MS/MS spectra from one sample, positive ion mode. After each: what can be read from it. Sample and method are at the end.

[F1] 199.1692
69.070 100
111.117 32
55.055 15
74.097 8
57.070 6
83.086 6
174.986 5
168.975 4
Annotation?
C12H23O2+; most likely C12H22O2 as [M+H]+. No structure assigned. It comes off at 0.3 min. CE 35.
Peaks: m/z 55.055 C4H7+; m/z 57.070 C4H9+; m/z 69.070 C5H9+; m/z 83.086 C6H11+; m/z 111.117 C8H15+ (C4H8O2 lost)

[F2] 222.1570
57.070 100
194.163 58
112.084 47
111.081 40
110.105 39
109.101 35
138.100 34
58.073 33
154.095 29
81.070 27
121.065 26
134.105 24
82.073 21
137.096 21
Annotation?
The ion is C14H21O2+. What was isolated is the M+1 isotope of that ion. It comes off at 0.3 min. CE 35.

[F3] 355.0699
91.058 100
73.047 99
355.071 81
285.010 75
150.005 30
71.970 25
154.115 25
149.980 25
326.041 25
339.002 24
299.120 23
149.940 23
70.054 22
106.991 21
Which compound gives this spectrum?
Likely siloxane background ion. A better scan would help confirm this. It comes off at 0.3 min. CE 35.

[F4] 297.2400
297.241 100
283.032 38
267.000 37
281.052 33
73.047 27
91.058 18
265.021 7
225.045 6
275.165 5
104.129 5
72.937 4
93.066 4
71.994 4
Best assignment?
The ion is C16H34NaO3+. This ion alone may not settle the call. Some main peaks are unassigned, so the spectrum may be mixed. The spectrum may be mixed. It comes off at 0.2 min. CE 35.

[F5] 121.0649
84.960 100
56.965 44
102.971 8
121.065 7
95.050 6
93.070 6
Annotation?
The ion is C8H9O+. May be an in-source fragment. Some main peaks are unassigned, so the spectrum may be mixed. The spectrum may be mixed. It comes off at 0.3 min. CE 35.

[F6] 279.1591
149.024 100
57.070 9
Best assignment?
Likely Dibutyl phthalate, CCCCOC(=O)c1ccccc1C(=O)OCCCC or a close isomer (C16H22O4, [M+H]+). Class: Benzene and substituted derivatives. It comes off at 0.3 min. CE 35.
Peaks: m/z 57.070 C4H9+; m/z 149.024 C8H5O3+
Ranked candidates for C16H22O4 [M+H]+: Dibutyl phthalate, CCCCOC(=O)c1ccccc1C(=O)OCCCC 0.82; Diisobutyl phthalate, CC(C)COC(=O)c1ccccc1C(=O)OCC(C)C 0.06; not listed 0.12

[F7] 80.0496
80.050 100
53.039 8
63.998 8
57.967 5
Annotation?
The ion is C5H6N+. It comes off at 0.2 min. CE 35.

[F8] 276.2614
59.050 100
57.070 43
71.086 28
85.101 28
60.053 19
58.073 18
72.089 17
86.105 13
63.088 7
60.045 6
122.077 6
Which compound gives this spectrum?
C16H35O3+; most likely C16H34O3 as [M+H]+. No structure assigned. What was isolated is the M+1 isotope of that ion. It comes off at 0.3 min. CE 35.

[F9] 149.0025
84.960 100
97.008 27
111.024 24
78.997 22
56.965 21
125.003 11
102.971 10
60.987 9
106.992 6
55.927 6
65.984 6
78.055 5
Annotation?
Reads as calcium adduct ion (CaC5H5N2O+). It comes off at 0.2 min. CE 35.

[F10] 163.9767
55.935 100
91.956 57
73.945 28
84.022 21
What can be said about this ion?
Reads as iron adduct ion (FeC3H8O4+). It comes off at 0.3 min. CE 35.

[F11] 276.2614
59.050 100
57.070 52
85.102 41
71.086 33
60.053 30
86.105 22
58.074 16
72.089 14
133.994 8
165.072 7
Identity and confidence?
C16H35O3+; most likely C16H34O3 as [M+H]+. No structure assigned. What was isolated is the M+1 isotope of that ion. It comes off at 0.2 min. CE 35.

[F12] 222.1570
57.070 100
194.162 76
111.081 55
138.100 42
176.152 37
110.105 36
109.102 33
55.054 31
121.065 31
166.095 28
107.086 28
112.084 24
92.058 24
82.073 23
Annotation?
The ion is C14H21O2+. What was isolated is the M+1 isotope of that ion. It comes off at 0.2 min. CE 35.

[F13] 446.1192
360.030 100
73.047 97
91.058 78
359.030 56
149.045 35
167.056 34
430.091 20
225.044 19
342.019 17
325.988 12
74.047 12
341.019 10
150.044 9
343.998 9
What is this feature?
Likely siloxane background ion. It comes off at 0.2 min. CE 35.

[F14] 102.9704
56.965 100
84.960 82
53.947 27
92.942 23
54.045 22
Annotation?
Likely inorganic or metal-containing ion. It comes off at 0.3 min. CE 35.

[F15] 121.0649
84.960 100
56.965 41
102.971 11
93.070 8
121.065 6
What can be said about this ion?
Ion formula probably C8H9O+. This spectrum alone may not be enough to confirm it. Some main peaks are unassigned, so the spectrum may be mixed. The spectrum may be mixed. It comes off at 0.2 min. CE 35.

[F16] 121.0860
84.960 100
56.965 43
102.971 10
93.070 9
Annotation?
The ion is C5H13O3+. This ion alone may not settle the call. Some main peaks are unassigned, so the spectrum may be mixed. The spectrum may be mixed. It comes off at 0.2 min. CE 35.

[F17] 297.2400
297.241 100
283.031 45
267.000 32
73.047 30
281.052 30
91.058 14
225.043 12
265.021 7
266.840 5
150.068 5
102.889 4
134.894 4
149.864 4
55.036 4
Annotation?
The ion is C16H34NaO3+. This ion alone may not settle the call. Some main peaks are unassigned, so the spectrum may be mixed. The spectrum may be mixed. It comes off at 0.3 min. CE 35.

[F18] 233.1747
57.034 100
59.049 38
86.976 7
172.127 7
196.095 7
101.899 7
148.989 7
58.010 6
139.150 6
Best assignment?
Ion formula probably C12H25O4+. It comes off at 0.2 min. CE 35.
Peaks: m/z 57.034 C3H5O+; m/z 59.049 C3H7O+

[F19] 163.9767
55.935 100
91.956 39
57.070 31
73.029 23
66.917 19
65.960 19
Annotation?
Likely inorganic or metal-containing ion. It comes off at 0.2 min. CE 35.

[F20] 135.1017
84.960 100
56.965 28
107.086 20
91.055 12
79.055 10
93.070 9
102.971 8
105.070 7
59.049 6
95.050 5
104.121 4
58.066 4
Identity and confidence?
Ion formula probably C6H15O3+. Some main peaks are unassigned, so the spectrum may be mixed. The spectrum may be mixed. It comes off at 0.3 min. CE 35.

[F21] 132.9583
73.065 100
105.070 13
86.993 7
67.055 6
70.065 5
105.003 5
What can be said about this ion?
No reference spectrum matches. No formula scored well. The spectrum may be mixed. It comes off at 0.2 min. CE 35.

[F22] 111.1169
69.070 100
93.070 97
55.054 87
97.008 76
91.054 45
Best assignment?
Ion formula probably C8H15+. The spectrum may be mixed. It comes off at 0.2 min. CE 35.

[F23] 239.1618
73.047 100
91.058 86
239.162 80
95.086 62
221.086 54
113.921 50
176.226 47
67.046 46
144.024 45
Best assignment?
Likely siloxane background ion. The spectrum may be mixed. It comes off at 0.2 min. CE 35.

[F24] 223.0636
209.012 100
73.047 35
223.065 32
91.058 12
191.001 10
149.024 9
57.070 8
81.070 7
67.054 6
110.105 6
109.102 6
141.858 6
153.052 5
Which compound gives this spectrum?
Likely metal adduct ion. It comes off at 0.3 min. CE 35.

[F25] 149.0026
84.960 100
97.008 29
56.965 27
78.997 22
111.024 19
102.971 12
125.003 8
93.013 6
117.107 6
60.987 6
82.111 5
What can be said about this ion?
Reads as calcium adduct ion (CaC5H5N2O+). It comes off at 0.3 min. CE 35.

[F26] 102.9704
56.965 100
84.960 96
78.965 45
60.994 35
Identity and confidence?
Likely inorganic or metal-containing ion. It comes off at 0.2 min. CE 35.

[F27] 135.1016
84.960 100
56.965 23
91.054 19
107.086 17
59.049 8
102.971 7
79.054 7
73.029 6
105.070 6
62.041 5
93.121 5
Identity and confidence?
Ion formula probably C6H15O3+. Some main peaks are unassigned, so the spectrum may be mixed. The spectrum may be mixed. It comes off at 0.2 min. CE 35.

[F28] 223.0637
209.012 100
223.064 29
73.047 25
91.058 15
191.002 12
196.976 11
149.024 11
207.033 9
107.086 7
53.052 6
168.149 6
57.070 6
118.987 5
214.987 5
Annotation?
Likely metal adduct ion. It comes off at 0.2 min. CE 35.

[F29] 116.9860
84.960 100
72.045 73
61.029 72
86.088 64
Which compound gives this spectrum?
Likely inorganic or metal-containing ion. A better scan would help confirm this. The spectrum may be mixed. It comes off at 0.3 min. CE 35.

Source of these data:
Sample origin: Vibrio cholerae
Mass spectrometer: Thermo Fusion Orbitrap
Method: rp pos
Strain: N16961 background
Material: bacterial cells
Run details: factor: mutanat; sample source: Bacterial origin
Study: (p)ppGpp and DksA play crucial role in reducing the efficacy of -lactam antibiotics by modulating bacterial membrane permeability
